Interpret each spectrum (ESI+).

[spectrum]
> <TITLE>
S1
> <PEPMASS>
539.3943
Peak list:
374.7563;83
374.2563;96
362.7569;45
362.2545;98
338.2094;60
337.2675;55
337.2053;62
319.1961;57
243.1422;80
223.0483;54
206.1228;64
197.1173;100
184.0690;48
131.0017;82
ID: No annotation. RT 623 s.

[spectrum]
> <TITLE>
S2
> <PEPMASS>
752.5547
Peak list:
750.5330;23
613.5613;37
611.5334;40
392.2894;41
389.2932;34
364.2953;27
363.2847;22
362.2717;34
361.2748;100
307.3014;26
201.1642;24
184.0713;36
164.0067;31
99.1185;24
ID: Tentative composition C43H79NO7P+. RT 858 s.

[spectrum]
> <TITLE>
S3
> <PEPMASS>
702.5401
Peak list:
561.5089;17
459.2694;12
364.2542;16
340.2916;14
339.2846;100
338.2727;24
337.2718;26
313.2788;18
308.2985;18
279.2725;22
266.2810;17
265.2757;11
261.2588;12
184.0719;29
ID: Composition C39H77NO7P+; not identified further. A better scan would help confirm this. RT 858 s.

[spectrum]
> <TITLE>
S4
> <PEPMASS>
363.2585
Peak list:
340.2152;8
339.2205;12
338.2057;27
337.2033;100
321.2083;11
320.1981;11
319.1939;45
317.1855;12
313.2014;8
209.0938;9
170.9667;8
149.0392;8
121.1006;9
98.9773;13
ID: By mass alone: 121.1006 C9H13+. RT 668 s.

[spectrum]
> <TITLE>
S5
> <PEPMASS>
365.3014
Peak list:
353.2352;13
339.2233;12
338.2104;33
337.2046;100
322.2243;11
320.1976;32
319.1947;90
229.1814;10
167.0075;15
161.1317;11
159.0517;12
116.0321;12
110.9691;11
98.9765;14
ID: By mass alone: 161.1317 C12H17+. RT 670 s.

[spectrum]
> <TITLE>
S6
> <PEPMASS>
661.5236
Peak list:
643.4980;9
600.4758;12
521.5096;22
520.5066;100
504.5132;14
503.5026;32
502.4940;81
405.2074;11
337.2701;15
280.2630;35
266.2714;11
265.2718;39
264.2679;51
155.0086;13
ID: A weak lead: PE-Cer 34:1;O2, C36H73N2O6P, [M+H]+. RT 746 s.
Fragment ions: 600.4758 = C34H67NO5P+ loss of C2H7NO; 520.5066 = C34H66NO2+; 504.5132 = C34H66NO+; 502.4940 = C34H64NO+; 280.2630 = C18H34NO+; 264.2679 = C18H34N+

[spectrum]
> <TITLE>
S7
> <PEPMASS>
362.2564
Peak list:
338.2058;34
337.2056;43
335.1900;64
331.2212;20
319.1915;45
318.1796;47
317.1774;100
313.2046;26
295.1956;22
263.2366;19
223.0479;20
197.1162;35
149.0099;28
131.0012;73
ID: No annotation. RT 624 s.

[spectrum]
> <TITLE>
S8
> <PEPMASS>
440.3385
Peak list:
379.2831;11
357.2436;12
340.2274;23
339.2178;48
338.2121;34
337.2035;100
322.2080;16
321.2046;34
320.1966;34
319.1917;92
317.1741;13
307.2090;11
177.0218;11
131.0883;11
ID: Unknown. RT 663 s.

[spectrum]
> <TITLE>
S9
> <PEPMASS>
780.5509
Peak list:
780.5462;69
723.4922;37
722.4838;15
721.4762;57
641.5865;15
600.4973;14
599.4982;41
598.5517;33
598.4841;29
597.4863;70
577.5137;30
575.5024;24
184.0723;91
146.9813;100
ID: Tentative composition C44H79NO8P+. Likely class: Glycerophospholipids. RT 976 s.
Fragment ions: 780.5462 = C44H79NO8P+ precursor; 723.4922 = C41H72O8P+ loss of C3H7N; 722.4838 = C41H71O8P+•; 721.4762 = C41H70O8P+ loss of C3H9N; 641.5865 = C43H77O3+; 600.4973 = C38H66NO4+; 599.4982 = C39H67O4+; 598.5517 = C40H72NO2+; 598.4841 = C38H64NO4+; 577.5137 = C37H69O4+; 575.5024 = C37H67O4+; 184.0723 = C5H15NO4P+

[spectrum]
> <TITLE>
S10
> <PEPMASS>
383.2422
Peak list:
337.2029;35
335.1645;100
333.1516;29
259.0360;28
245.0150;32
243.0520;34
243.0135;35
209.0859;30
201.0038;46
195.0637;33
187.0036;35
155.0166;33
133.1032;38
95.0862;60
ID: Tentative composition C21H35O6+. Much of the strong signal is not assigned to this ion. RT 616 s.

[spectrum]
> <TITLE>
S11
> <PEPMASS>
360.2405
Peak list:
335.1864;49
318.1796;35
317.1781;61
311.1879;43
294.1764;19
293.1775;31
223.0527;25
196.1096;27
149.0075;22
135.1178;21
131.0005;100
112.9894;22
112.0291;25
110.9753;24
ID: No annotation. RT 585 s.

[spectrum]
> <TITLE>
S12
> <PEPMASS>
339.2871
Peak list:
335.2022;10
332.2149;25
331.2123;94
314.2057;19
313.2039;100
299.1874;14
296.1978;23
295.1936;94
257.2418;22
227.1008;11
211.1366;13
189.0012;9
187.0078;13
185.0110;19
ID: Unknown. RT 676 s.

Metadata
Sample origin: Mus musculus
Instrument: maXis
Study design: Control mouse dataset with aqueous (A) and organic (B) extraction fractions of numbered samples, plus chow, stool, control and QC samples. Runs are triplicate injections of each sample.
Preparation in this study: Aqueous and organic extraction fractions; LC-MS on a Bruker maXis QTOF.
Sample: extract: aqueous
Study: Mouse dataset
